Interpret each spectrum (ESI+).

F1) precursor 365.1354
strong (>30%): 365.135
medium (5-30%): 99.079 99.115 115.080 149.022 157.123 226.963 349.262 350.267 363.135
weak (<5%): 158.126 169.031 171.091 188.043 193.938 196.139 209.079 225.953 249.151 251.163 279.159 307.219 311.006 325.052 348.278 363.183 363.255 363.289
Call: Low-mass fragments fit 171.091 C11H11N2+, 157.123 C9H17O2+. RT 8.4 min.

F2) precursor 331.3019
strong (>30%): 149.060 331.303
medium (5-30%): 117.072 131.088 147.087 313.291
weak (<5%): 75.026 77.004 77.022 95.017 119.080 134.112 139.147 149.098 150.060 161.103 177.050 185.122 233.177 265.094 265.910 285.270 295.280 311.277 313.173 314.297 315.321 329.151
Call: Neutral losses: H2O to 313.291. Low-mass fragments fit 119.080 C4H11N2O2+, 77.022 C2H5O3+. RT 8.1 min.

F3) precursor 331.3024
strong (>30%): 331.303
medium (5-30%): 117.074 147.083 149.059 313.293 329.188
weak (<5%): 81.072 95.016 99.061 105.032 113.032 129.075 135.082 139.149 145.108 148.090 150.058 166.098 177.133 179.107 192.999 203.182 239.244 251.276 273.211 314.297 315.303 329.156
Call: Neutral losses: H2O to 313.293. RT 8.2 min.

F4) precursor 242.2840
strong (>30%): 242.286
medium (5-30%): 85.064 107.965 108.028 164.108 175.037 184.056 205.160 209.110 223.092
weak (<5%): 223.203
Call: Ion formula probably C16H36N+. RT 8.0 min.

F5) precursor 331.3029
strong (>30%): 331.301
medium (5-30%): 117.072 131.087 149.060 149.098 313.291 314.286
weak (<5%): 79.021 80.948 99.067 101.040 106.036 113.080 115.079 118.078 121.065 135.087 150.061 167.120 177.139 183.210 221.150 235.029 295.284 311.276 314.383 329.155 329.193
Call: Neutral losses: H2O to 313.291. Low-mass fragments fit 131.087 C10H11+. RT 8.3 min.

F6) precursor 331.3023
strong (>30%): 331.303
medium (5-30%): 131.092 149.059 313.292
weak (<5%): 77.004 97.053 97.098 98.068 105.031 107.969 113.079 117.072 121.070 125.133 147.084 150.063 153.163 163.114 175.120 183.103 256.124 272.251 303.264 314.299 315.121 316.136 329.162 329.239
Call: Neutral losses: H2O to 313.292. Low-mass fragments fit 125.133 C9H17+. RT 8.1 min.

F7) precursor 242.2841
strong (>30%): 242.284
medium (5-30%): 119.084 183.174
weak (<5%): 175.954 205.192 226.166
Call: Ion formula probably C16H36N+. RT 8.1 min.

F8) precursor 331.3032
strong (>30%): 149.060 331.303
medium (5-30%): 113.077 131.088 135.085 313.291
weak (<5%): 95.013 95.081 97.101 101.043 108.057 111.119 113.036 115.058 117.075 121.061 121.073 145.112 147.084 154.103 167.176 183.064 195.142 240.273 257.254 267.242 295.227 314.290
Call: Neutral losses: H2O to 313.291. Low-mass fragments fit 97.101 C7H13+, 95.013 C5H3O2+. RT 8.3 min.

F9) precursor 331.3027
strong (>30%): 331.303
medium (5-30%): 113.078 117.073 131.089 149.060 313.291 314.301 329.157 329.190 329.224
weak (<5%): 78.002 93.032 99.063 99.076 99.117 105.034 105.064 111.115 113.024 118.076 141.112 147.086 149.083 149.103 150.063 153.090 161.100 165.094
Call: Neutral losses: H2O to 313.291. Low-mass fragments fit 113.024 C5H5O3+, 99.117 C7H15+. RT 8.2 min.

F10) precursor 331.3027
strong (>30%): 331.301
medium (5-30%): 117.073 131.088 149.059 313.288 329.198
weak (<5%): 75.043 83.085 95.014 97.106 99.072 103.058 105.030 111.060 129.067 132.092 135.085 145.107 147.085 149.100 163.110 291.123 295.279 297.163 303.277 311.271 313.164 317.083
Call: Low-mass fragments fit 83.085 C6H11+, 75.043 C3H7O2+. RT 8.1 min.

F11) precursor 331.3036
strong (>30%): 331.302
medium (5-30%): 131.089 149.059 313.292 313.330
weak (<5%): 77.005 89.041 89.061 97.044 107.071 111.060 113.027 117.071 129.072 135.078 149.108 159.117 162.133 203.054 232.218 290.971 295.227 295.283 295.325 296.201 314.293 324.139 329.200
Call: Neutral losses: H2O to 313.292. RT 8.4 min.

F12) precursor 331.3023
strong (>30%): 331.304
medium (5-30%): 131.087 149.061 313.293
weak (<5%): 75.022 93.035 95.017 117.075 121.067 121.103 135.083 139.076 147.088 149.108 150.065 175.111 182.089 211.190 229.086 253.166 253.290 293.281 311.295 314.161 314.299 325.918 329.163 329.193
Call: Neutral losses: H2O to 313.293, HF to 311.295. RT 8.0 min.

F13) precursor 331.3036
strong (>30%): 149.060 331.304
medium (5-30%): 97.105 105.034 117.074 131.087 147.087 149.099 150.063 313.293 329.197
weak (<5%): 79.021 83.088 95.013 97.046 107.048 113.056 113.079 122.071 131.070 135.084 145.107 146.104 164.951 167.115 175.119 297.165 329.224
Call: Neutral losses: H2O to 313.293. Low-mass fragments fit 145.107 C5H13N4O+, 95.013 C5H3O2+. RT 8.4 min.

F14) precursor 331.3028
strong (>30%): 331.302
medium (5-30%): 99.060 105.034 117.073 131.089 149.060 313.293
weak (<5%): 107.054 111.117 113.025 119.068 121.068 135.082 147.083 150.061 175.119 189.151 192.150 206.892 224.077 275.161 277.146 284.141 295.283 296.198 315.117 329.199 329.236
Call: Neutral losses: H2O to 313.293, 2 H2O to 295.283. Low-mass fragments fit 111.117 C8H15+. RT 8.3 min.

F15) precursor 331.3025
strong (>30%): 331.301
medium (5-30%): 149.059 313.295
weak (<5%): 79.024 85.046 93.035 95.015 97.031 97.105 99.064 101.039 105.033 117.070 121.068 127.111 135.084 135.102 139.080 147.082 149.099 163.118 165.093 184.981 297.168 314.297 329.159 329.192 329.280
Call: Low-mass fragments fit 117.070 C9H9+, 101.039 C8H5+. RT 8.0 min.

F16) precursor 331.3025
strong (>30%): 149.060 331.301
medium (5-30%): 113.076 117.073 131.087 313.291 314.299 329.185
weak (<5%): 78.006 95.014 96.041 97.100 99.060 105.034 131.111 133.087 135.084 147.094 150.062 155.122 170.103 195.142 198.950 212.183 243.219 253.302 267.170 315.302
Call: Neutral losses: H2O to 313.291. RT 8.0 min.

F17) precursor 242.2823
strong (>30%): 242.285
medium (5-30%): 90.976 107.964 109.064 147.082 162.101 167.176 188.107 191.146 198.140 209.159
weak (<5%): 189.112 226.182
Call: Ion formula probably C16H36N+. This scan alone may not settle the call. RT 8.0 min.

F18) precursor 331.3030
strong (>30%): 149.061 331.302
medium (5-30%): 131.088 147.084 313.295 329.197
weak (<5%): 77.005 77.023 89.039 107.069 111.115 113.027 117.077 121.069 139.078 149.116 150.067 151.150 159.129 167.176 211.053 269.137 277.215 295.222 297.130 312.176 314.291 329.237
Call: Low-mass fragments fit 89.039 C7H5+, 77.023 C2H5O3+. RT 8.0 min.

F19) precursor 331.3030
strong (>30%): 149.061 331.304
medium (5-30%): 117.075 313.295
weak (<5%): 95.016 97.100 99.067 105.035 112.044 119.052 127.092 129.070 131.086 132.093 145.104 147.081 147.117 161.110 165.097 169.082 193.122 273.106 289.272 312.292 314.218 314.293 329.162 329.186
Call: Low-mass fragments fit 131.086 C10H11+, 129.070 C10H9+, 97.100 C7H13+. RT 8.1 min.

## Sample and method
MS platform: maXis
Run type: blank
Study: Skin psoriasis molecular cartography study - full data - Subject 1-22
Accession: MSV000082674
